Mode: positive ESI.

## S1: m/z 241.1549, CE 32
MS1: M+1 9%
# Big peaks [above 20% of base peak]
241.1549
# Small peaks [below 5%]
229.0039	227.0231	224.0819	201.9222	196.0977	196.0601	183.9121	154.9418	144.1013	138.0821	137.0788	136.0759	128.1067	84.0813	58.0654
Tentative composition C12H21N2O3+. It comes off at 2.3 min.
Peak assignments: 58.0654 = C3H8N+ loss of C9H13NO3 | 84.0813 = C5H10N+ loss of C7H11NO3 | 128.1067 = C7H14NO+ loss of C5H7NO2 | 136.0759 = C8H10NO+ loss of C4H11NO2 | 144.1013 = C7H14NO2+ loss of C5H7NO | 196.0977 = C10H14NO3+ loss of C2H7N | 241.1549 = C12H21N2O3+ precursor

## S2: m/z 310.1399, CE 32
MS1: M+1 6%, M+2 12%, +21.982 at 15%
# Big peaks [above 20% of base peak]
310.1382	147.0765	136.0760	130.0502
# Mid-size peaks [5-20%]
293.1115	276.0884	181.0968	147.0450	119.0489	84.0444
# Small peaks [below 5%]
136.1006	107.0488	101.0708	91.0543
Likely tyrosylglutamine, NC(=O)CCC(NC(=O)C(N)Cc1ccc(O)cc1)C(=O)O or a close isomer (C14H19N3O5, [M+H]+). It comes off at 2.3 min.
Peak assignments: 84.0444 = C4H6NO+ | 119.0489 = C8H7O+ loss of C6H13N3O4 | 130.0502 = C5H8NO3+ loss of C9H12N2O2 | 136.0760 = C8H10NO+ loss of C6H10N2O4 | 147.0450 = C9H7O2+ loss of C5H13N3O3 | 147.0765 = C5H11N2O3+ loss of C9H9NO2 | 181.0968 = C9H13N2O2+ loss of C5H7NO3 | 310.1382 = C14H20N3O5+ precursor
Possible structures for C14H19N3O5 [M+H]+ (probability): tyrosylglutamine, NC(=O)CCC(NC(=O)C(N)Cc1ccc(O)cc1)C(=O)O: 0.77 | none of these: 0.23

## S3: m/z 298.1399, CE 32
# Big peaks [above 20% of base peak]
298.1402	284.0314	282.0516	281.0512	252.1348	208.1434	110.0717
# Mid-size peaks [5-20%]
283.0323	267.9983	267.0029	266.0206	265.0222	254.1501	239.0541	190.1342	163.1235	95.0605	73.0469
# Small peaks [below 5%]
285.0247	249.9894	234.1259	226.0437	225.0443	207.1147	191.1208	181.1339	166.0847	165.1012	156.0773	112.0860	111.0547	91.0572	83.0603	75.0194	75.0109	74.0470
Tentative composition C13H20N3O5+. Another ion of the same compound would help confirm this. The spectrum may be mixed. It comes off at 2.3 min.

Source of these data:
Source: Homo sapiens
Instrument: Thermo Q Exactive HF-X Orbitrap
Preparation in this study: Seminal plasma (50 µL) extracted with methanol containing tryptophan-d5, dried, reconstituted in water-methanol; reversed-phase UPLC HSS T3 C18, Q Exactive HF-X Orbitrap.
Material: seminal plasma
Birth outcome: Live birth
Clinical group: low semen quality
This injection: chromatography: Reversed phase; Acquity UPLC HSS T3 C18 (100 x 2.1mm, 1.8um); seminal quality: LSQ
Title: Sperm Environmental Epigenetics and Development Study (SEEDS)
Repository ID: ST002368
